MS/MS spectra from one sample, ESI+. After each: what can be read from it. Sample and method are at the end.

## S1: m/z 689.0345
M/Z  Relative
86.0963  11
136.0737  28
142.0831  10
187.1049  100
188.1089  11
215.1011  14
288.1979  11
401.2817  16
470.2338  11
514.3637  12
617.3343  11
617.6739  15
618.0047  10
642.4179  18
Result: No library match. No formula scored well. Small ions: 86.0963 C5H12N+. RT 297 s.

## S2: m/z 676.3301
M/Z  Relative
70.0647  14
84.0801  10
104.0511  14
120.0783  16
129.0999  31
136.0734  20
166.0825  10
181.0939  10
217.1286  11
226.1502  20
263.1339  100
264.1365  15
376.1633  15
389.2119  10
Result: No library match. No formula scored well. Small ions: 84.0801 C5H10N+, 70.0647 C4H8N+. RT 250 s.

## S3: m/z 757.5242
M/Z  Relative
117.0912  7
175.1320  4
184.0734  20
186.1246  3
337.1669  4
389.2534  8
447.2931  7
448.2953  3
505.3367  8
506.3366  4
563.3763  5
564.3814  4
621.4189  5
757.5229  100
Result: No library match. No formula scored well. Small ions: 117.0912 C6H13O2+. RT 575 s.

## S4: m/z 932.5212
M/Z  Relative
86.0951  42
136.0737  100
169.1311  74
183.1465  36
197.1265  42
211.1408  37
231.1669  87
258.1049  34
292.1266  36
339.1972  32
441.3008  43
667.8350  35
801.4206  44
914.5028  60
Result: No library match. No formula scored well. RT 311 s.

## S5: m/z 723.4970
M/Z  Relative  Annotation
109.1002  5  C8H13+
148.9977  100  C2H7NaO4P+
167.0072  12  C2H9NaO5P+
443.2531  7  C21H41NaO6P+
467.2530  9  C23H41NaO6P+
575.5064  30
576.5082  13
577.5143  7  C35H70NaO4+ (loss of C4H3O4P)
595.4669  6
597.4860  54
598.4886  19
599.5079  9
601.5200  18
723.4943  68  precursor
Result: [M+Na]+ of C39H73O8P; a weak lead is CCCCCC=CCC=CCCCCCCCC(=O)OCC(COP(=O)(O)OCC)OC(=O)CCCCCCCCCCCCCCC or something close to it. Likely class: Glycerophospholipids. (p = 0.53). RT 585 s.
Possible structures for C39H73O8P [M+Na]+ (probability): 0.30 1-palmitoyl-2-linoleoyl-glycero-3-phosphoethanol, CCCCCC=CCC=CCCCCCCCC(=O)OC(COC(=O)CCCCCCCCCCCCCCC)COP(=O)(O)OCC; 0.20 CCCCCC=CCC=CCCCCCCCC(=O)OCC(COP(=O)(O)OCC)OC(=O)CCCCCCCCCCCCCCC; 0.04 CCCCCC=CCC=CCCCCCCCC(=O)OC(COC(=O)C(C)CCCCCCCCCCCCC)COP(=O)(O)OCC; 0.46 other

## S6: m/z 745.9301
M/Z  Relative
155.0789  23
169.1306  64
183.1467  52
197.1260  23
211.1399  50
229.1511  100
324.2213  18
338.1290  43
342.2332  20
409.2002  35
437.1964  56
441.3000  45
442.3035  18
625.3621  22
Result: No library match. No formula scored well. RT 270 s.

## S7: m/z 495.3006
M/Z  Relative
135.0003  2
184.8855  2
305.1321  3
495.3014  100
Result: Best ion formula, uncertain: C33H39N2O2+. A better scan would help confirm this. RT 567 s.

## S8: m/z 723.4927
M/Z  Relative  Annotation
148.9979  100  C2H7NaO4P+
167.0086  11  C2H9NaO5P+
263.2397  9
467.2558  15
575.5031  31
576.5132  11  C37H68O4+•
597.4874  50
598.4908  22
599.5046  16
600.5131  8
601.5200  27
721.4834  14
721.9924  14
723.4945  67  precursor
Result: [M+Na]+ of C39H73O8P; a weak lead is 1-palmitoyl-2-linoleoyl-glycero-3-phosphoethanol, CCCCCC=CCC=CCCCCCCCC(=O)OC(COC(=O)CCCCCCCCCCCCCCC)COP(=O)(O)OCC or something close to it. Likely class: Glycerophospholipids. This ion alone may not settle the call. (p = 0.61). RT 553 s.

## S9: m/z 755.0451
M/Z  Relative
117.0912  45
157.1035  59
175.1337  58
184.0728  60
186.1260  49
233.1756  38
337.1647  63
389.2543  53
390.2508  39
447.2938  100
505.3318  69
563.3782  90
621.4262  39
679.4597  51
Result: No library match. No formula scored well. Small ions: 117.0912 C6H13O2+. RT 574 s.

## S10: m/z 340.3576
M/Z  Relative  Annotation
88.0766  10  C4H10NO+
184.8902  2
338.3435  3
340.3584  100  precursor
Result: Composition C22H46NO+; not identified further. A better scan would help confirm this. (p = 0.97). RT 579 s.
Possible structures for C22H45NO [M+H]+ (probability): 0.16 Docosanamide, CCCCCCCCCCCCCCCCCCCCCC(N)=O; 0.05 4-octadecylmorpholine, CCCCCCCCCCCCCCCCCCN1CCOCC1; 0.04 4-(16-methylheptadecyl)morpholine, CC(C)CCCCCCCCCCCCCCCN1CCOCC1; 0.75 other

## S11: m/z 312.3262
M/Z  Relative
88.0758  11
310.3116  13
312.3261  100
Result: Ion C20H42NO+, likely [M+H]+ of C20H41NO; structure open. RT 544 s.

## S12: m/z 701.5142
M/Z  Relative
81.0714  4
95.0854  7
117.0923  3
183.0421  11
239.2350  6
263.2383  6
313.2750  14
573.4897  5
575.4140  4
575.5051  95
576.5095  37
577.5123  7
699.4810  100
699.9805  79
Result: Composition C39H74O8P+; not identified further. RT 550 s.

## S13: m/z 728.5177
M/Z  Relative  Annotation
95.0843  13
117.0903  11  C6H13O2+
148.9974  15  C2H7NaO4P+
183.0422  10
337.2779  10
339.2892  17  C21H39O3+
447.2945  19
505.3325  17
563.3770  11
599.5048  34
600.5064  10
601.5212  100
602.5218  45
725.5075  14
Result: Best ion formula, uncertain: C38H76NNaO8P+. Likely class: Glycerophospholipids. A better scan would help confirm this. (p = 0.73). RT 561 s.

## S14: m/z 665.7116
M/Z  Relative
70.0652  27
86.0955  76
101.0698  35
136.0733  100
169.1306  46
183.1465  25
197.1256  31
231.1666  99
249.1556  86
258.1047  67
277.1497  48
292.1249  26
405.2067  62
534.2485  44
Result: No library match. No formula scored well. Small ions: 70.0652 C4H8N+. RT 280 s.

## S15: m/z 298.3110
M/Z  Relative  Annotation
102.0897  4
256.2636  22  C16H34NO+ (loss of C3H6)
257.2688  5
298.3104  100  precursor
Result: Ion C19H40NO+, likely [M+H]+ of C19H39NO; structure open. A better scan would help confirm this. (p = 0.86). RT 535 s.

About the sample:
Source given for the study: food metagenome
MS platform: maXis
Preparation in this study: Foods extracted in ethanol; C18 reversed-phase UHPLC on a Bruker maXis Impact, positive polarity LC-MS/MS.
Run details: method: C18 RP-UHPLC, positive mode, maXis Impact; material: food; dose: 10x dilution; extract: ethanol
Data set: FOOD Project - Plate 1
Keywords: Global FoodOmics, plate_1, simple and complex
